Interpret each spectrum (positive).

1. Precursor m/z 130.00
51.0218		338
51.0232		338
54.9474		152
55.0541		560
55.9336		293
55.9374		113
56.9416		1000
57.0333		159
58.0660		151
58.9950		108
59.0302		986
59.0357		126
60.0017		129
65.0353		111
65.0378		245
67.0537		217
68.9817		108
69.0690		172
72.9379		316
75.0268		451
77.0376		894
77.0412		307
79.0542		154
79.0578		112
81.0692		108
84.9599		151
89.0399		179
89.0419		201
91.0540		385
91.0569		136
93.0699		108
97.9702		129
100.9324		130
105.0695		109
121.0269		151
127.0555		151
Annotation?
Formula: undetermined. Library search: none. It comes off at 681 s.

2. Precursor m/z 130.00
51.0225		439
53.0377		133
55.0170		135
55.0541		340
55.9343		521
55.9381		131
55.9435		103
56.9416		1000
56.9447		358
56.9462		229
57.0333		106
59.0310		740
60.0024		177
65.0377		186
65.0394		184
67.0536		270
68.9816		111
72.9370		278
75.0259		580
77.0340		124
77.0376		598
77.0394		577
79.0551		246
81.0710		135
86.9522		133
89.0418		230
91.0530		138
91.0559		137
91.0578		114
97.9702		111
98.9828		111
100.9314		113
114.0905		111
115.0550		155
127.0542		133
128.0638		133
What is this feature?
Formula: undetermined. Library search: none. It comes off at 688 s.

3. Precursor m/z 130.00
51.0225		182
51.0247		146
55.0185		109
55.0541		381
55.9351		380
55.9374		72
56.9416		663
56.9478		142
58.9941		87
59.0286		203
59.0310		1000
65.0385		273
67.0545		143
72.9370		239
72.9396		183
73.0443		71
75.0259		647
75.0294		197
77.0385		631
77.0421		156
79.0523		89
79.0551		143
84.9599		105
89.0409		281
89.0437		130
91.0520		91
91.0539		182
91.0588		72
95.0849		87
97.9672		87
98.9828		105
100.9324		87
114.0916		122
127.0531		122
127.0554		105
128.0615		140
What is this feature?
Formula: undetermined. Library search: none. It comes off at 684 s.

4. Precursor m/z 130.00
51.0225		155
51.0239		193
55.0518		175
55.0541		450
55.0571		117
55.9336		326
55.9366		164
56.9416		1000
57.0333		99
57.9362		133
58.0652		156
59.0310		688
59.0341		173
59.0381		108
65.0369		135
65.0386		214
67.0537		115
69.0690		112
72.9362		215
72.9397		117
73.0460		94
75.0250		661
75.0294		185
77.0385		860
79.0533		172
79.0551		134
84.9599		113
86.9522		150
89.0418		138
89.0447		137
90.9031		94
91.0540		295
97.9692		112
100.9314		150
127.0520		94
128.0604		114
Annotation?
Formula: undetermined. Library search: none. It comes off at 686 s.

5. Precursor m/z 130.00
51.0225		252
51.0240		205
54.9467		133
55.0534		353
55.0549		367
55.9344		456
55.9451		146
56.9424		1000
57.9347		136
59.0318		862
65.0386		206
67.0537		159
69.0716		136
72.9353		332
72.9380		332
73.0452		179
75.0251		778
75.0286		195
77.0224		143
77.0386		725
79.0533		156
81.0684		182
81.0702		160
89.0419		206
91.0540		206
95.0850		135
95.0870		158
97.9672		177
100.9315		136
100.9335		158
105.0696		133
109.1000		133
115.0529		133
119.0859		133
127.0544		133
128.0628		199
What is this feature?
Formula: undetermined. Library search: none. It comes off at 680 s.

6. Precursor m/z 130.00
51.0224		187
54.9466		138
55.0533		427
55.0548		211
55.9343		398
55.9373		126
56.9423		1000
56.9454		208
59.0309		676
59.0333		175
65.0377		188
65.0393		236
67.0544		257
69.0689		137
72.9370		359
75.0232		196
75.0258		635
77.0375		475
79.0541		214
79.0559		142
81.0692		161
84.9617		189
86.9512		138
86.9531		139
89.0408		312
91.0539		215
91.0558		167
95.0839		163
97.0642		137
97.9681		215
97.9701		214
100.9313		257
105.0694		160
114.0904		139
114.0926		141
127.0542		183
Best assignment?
Formula: undetermined. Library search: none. It comes off at 682 s.

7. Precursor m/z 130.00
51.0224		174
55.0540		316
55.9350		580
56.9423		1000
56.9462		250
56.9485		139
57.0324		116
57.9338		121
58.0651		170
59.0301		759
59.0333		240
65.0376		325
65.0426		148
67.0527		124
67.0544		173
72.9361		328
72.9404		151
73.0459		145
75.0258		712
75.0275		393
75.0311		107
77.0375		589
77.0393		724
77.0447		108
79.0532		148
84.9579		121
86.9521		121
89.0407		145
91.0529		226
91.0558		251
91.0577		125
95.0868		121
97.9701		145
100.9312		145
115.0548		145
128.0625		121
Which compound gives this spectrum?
Formula: undetermined. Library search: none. It comes off at 687 s.

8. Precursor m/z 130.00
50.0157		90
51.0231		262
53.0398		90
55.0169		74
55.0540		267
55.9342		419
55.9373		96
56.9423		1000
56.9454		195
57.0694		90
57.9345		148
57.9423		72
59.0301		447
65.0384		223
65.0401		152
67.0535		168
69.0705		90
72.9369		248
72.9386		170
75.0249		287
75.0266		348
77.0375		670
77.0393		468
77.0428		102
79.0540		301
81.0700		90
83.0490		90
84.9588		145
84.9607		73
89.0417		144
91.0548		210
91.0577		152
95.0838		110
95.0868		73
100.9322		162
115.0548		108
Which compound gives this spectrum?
Formula: undetermined. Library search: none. It comes off at 678 s.

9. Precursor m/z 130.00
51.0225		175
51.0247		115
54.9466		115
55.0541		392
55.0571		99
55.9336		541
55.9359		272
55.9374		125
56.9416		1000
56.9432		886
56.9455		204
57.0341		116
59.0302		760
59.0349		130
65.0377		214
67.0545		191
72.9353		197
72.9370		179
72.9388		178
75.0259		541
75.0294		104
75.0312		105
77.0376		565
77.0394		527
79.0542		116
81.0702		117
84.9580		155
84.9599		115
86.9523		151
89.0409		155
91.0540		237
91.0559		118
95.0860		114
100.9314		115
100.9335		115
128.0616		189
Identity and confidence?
Formula: undetermined. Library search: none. It comes off at 683 s.

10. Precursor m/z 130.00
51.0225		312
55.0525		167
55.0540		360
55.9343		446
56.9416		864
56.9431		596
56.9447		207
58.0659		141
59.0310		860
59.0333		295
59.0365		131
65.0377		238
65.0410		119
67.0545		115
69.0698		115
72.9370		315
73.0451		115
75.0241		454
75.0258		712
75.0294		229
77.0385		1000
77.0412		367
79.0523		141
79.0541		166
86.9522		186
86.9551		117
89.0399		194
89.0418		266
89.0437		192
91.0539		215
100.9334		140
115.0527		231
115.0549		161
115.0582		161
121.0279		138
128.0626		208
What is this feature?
Formula: undetermined. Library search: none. It comes off at 688 s.

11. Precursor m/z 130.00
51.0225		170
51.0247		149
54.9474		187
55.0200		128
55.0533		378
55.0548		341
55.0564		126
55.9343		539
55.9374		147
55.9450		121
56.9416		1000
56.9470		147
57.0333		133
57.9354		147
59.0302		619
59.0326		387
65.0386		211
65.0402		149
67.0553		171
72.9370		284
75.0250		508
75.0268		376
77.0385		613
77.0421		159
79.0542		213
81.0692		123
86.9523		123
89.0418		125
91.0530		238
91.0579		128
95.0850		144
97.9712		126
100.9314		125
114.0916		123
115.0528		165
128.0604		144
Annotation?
Formula: undetermined. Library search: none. It comes off at 681 s.

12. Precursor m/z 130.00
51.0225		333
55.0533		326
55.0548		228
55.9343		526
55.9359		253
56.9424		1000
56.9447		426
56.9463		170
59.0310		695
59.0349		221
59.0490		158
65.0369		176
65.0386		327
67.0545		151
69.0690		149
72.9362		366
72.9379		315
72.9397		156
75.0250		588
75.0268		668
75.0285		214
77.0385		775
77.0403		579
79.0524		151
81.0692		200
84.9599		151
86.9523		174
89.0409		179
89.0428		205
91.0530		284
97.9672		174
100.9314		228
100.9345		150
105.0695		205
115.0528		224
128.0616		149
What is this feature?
Formula: undetermined. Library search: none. It comes off at 682 s.

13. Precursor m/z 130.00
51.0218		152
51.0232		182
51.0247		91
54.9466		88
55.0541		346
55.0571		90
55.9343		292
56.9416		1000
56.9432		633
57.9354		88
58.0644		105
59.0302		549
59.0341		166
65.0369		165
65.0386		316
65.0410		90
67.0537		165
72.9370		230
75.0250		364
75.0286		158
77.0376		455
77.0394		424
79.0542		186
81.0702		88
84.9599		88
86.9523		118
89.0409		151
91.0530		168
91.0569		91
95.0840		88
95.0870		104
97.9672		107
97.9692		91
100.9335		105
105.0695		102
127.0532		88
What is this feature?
Formula: undetermined. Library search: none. It comes off at 679 s.

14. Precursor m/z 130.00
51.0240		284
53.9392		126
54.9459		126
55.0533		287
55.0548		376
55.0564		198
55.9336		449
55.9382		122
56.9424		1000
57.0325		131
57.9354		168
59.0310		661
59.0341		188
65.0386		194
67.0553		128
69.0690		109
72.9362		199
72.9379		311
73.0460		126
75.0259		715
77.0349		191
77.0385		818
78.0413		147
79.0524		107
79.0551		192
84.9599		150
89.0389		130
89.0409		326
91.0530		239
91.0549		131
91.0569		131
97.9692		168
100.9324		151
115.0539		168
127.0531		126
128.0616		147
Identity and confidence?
Formula: undetermined. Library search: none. It comes off at 685 s.

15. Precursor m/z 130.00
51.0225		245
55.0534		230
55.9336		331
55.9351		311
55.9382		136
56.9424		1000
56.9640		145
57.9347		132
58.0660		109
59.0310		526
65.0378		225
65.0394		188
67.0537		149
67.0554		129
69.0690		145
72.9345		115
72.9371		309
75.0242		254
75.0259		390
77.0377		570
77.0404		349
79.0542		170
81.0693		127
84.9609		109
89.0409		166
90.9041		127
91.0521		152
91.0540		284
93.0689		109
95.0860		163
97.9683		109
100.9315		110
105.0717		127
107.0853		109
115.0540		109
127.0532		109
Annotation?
Formula: undetermined. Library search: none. It comes off at 685 s.

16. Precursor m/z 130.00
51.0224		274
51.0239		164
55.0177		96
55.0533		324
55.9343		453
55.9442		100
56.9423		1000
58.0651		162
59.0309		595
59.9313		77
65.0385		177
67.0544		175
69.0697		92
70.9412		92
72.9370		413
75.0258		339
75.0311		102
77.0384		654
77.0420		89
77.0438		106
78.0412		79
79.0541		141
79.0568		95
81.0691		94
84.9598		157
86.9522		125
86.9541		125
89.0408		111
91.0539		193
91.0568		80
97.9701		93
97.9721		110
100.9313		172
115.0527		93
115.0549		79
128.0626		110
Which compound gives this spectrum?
Formula: undetermined. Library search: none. It comes off at 687 s.

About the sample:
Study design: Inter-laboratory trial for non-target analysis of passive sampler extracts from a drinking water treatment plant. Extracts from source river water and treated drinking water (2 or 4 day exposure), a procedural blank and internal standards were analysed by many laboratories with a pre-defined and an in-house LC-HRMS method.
Method: in-house method, reversed-phase LC-HRMS
Run type: blank
Accession: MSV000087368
